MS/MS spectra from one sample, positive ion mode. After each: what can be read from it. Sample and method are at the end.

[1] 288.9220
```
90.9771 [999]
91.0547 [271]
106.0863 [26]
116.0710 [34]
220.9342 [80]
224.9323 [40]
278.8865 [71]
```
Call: Reads as inorganic or metal-containing ion. (p = 0.80). Retention time: 193 s.

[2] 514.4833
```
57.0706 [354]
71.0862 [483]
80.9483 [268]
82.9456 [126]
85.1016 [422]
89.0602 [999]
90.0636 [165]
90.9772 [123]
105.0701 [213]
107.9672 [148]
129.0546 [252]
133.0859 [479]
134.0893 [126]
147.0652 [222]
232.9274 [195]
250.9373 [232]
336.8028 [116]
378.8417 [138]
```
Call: Fragments with one fitting formula: 105.0701 C8H9+, 89.0602 C4H9O2+, 85.1016 C6H13+, 71.0862 C5H11+, 57.0706 C4H9+. Retention time: 195 s.

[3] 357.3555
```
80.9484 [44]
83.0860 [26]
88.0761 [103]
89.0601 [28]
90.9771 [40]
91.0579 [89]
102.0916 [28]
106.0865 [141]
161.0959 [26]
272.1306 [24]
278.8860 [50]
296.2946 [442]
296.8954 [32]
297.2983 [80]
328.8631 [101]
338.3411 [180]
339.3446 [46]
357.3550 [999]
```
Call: The ion is C22H46NO2+. What was isolated is the M+1 isotope of that ion. (p = 0.91). Retention time: 196 s.

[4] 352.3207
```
57.0707 [139] C4H9+
62.0608 [216]
67.0549 [154] C5H7+
69.0705 [79] C5H9+
72.0814 [170]
81.0704 [370] C6H9+
83.0860 [108] C6H11+
90.9771 [999]
95.0859 [438] C7H11+
97.1014 [81] C7H13+
107.9670 [200]
109.1014 [388] C8H13+
121.1012 [84] C9H13+
123.1169 [256]
127.1117 [125] C8H15O+
137.1324 [75] C10H17+
291.2314 [100]
335.2937 [126]
```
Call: The ion is C22H42NO2+. (p = 0.99). Retention time: 197 s.

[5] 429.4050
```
80.9484 [308]
81.0704 [246] C6H9+
83.0862 [345] C6H11+
91.0579 [838]
95.0859 [275] C7H11+
97.1016 [416] C7H13+
109.1016 [257] C8H13+
111.1173 [244] C8H15+
135.1170 [243] C10H15+
167.0553 [497]
177.1275 [981] C12H17O+
232.9282 [258]
247.1689 [345]
250.9386 [368]
303.3040 [502] C22H39+
321.3154 [489] C22H41O+
338.3414 [999] C22H44NO+ loss of C3H9NO2
359.0276 [603]
```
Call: Best ion formula, uncertain: C25H53N2O3+. A better scan would help confirm this. (p = 0.73). Retention time: 199 s.

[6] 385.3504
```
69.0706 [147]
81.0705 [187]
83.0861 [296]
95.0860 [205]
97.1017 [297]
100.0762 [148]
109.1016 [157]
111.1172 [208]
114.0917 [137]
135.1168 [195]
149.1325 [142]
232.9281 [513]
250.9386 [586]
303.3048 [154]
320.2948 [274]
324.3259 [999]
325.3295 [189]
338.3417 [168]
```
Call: The ion is C23H46NO3+. What was isolated is the M+1 isotope of that ion. (p = 0.95). Retention time: 199 s.

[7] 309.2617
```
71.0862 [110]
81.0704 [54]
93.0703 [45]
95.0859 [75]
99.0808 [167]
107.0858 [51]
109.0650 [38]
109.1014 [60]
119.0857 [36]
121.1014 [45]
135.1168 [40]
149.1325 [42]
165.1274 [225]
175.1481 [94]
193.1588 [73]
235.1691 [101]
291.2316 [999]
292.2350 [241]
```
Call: Best ion formula, uncertain: C19H34NO2+. What was isolated is the M+1 isotope of that ion. (p = 0.77). Retention time: 199 s.

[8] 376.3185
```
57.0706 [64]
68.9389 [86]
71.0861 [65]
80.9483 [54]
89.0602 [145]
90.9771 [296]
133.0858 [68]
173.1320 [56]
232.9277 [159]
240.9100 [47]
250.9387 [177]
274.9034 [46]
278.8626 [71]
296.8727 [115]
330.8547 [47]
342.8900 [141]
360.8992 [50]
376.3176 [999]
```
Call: Fragments with one fitting formula: 89.0602 C4H9O2+, 71.0861 C5H11+, 57.0706 C4H9+. Retention time: 200 s.

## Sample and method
Source: Mus musculus
MS platform: Q Exactive Plus
Treatment: acetamiprid
Material: cells
Strain: Neuro-2a
Dataset: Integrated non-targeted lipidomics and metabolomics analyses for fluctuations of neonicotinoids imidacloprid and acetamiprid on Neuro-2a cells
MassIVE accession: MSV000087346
